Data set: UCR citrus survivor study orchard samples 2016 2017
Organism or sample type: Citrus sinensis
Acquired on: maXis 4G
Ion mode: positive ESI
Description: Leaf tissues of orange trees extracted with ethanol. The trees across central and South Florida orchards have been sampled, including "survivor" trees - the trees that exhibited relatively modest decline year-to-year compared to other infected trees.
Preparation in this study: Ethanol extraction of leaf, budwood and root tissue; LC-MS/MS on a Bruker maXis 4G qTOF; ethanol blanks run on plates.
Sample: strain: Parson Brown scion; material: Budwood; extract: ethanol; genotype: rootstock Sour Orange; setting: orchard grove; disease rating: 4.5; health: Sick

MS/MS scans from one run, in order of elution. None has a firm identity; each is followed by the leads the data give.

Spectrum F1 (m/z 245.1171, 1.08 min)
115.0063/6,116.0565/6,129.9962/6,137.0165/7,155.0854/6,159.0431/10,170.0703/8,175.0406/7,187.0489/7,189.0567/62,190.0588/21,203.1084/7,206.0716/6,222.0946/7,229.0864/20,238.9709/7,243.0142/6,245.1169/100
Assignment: C15H17O3+; most likely C15H16O3 as [M+H]+. No structure assigned.

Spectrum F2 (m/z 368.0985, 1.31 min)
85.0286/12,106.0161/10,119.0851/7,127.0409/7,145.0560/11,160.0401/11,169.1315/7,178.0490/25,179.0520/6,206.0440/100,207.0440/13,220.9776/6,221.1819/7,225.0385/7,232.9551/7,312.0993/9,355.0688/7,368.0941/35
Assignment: Tentative composition C16H18NO9+. (p = 0.58).
Peak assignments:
85.0286 C4H5O2+
119.0851 C9H11+
160.0401 C9H6NO2+
178.0490 C9H8NO3+
206.0440 C10H8NO4+
225.0385 C10H9O6+
368.0941 precursor

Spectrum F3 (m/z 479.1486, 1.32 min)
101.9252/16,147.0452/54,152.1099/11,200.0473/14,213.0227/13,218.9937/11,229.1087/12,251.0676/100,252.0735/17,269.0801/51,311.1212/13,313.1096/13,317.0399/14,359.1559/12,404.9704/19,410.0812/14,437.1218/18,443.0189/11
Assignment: Tentative composition C28H24NaO6+. A better scan would help confirm this. (p = 0.73).
Peak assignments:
147.0452 C9H7O2+
251.0676 C14H12NaO3+
317.0399 C17H10NaO5+

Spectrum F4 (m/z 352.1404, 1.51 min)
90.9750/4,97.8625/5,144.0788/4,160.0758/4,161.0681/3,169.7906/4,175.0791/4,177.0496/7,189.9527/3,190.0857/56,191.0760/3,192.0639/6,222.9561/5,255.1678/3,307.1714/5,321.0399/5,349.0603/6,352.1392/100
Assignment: C17H22NO7+; most likely C17H21NO7 as [M+H]+. No structure assigned. A better scan would help confirm this. (p = 0.89).
Peak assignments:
160.0758 C10H10NO+
190.0857 C11H12NO2+
192.0639 C10H10NO3+
352.1392 precursor
Possible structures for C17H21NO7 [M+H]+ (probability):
Cn1c(=O)cc(COC2OC(CO)C(O)C(O)C2O)c2ccccc21 (in silico), p=0.07
Cn1c(COC2OC(CO)C(O)C(O)C2O)cc(=O)c2ccccc21 (in silico), p=0.06
other, p=0.87

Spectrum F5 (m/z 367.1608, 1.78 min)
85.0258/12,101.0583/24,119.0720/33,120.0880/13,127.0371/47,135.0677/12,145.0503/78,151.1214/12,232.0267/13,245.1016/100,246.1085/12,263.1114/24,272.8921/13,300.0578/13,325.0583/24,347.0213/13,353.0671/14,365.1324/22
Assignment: Tentative composition C15H27O10+. Some main peaks are unassigned, so the spectrum may be mixed.

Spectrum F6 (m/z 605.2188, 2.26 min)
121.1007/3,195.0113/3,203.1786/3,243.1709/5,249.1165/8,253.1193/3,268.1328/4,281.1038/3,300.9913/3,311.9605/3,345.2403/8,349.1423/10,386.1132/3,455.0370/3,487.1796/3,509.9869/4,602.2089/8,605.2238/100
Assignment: Tentative composition C28H38NaO13+. A better scan would help confirm this.

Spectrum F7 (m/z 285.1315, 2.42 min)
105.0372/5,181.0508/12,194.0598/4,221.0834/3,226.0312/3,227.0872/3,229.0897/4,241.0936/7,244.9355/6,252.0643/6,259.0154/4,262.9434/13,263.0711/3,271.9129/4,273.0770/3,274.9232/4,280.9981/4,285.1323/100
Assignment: Unassigned.

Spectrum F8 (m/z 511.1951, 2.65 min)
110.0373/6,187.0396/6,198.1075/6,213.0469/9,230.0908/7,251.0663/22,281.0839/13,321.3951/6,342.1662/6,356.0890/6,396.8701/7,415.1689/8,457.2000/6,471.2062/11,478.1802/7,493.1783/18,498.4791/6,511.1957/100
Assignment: Tentative composition C26H32NaO9+. A better scan would help confirm this.
